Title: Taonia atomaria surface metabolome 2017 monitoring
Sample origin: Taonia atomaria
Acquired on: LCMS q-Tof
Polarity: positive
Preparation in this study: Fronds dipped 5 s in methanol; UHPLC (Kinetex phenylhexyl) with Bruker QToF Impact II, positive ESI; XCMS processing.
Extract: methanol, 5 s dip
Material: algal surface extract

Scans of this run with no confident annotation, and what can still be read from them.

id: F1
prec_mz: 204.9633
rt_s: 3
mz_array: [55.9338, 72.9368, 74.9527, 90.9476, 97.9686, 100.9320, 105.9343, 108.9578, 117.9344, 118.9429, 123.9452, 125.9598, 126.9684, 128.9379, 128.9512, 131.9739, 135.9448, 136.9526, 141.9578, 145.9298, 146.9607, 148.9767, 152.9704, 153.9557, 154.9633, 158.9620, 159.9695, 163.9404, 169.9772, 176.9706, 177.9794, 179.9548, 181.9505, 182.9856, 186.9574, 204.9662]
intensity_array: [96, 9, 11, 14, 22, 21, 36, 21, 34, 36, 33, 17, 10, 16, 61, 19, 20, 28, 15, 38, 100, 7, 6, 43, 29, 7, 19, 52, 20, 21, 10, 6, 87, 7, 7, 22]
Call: Reads as inorganic or metal-containing ion. (p = 0.80)

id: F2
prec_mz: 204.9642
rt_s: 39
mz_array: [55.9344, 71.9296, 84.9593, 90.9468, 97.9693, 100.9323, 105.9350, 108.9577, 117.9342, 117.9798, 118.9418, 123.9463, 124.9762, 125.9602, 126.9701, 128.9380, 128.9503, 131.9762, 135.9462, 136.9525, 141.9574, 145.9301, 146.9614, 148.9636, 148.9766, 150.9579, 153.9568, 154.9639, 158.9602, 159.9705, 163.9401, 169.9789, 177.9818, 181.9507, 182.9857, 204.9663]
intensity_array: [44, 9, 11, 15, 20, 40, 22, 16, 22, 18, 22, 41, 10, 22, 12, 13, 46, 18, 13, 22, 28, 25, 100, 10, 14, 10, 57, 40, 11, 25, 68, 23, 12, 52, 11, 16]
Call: Reads as inorganic or metal-containing ion. (p = 0.80)

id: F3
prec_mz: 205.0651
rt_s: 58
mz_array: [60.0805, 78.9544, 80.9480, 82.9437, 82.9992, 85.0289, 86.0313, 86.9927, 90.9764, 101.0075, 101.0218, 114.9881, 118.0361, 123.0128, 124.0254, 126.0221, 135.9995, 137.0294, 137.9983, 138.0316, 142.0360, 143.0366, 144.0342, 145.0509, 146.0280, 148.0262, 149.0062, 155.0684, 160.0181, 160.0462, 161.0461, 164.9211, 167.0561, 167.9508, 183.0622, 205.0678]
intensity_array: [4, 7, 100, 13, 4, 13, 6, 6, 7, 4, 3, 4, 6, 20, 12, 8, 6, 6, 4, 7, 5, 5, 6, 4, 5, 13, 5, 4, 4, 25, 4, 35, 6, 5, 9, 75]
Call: Mass differences fit CH3NO to 160.0462. Small ions: 85.0289 C4H5O2+.

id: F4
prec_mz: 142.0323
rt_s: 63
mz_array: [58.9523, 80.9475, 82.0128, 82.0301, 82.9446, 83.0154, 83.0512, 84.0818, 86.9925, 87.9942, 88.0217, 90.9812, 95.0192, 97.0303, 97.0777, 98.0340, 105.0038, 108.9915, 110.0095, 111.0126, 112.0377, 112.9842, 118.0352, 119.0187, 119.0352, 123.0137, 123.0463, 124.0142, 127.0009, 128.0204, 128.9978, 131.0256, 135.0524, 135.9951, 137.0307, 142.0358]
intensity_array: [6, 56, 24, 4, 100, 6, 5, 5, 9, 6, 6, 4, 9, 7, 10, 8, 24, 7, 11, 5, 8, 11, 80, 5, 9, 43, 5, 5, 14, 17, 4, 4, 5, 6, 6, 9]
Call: Mass differences fit C2H4O2 to 82.0128.

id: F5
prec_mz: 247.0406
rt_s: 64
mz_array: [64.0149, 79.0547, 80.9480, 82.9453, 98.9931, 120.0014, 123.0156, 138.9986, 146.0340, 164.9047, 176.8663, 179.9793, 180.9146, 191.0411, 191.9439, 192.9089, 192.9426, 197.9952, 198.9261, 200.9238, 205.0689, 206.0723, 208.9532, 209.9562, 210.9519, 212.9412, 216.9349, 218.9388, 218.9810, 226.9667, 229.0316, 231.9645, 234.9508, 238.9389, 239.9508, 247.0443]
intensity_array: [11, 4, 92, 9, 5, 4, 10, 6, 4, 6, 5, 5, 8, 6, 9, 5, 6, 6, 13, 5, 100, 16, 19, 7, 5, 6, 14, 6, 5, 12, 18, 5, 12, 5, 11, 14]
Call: Reads as inorganic or metal-containing ion. (p = 0.65)

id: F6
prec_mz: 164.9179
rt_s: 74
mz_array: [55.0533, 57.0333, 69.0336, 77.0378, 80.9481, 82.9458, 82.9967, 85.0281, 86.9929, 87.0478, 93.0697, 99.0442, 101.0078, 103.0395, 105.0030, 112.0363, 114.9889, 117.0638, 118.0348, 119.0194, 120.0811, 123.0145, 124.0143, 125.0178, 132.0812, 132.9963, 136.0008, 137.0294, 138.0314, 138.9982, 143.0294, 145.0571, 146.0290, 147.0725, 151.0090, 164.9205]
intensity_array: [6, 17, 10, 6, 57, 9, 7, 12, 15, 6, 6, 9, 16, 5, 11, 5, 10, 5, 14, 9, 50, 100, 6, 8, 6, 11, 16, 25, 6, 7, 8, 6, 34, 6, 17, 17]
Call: Unknown.

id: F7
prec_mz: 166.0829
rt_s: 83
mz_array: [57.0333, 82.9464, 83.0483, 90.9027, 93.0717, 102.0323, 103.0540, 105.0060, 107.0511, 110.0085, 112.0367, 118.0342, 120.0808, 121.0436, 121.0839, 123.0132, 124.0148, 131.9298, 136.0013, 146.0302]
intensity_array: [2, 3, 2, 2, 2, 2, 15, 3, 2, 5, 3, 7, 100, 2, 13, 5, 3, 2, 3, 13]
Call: Ion C9H12NO2+, likely [M+H]+ of C9H11NO2; structure open. (p = 0.88).
Assigned peaks: 120.0808 = C8H10N+ loss of CH2O2; 103.0540 = C8H7+ loss of CH5NO2

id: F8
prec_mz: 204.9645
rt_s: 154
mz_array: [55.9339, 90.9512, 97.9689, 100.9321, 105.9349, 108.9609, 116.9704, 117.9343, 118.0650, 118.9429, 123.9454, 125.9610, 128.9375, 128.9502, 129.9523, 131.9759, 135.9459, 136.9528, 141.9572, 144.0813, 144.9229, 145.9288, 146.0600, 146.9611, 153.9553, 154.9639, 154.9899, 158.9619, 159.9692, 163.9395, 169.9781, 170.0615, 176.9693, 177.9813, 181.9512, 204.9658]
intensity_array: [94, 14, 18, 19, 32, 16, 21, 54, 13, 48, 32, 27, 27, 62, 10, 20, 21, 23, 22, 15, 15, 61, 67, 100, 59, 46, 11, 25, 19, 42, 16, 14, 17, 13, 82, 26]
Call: Reads as inorganic or metal-containing ion. (p = 0.80)
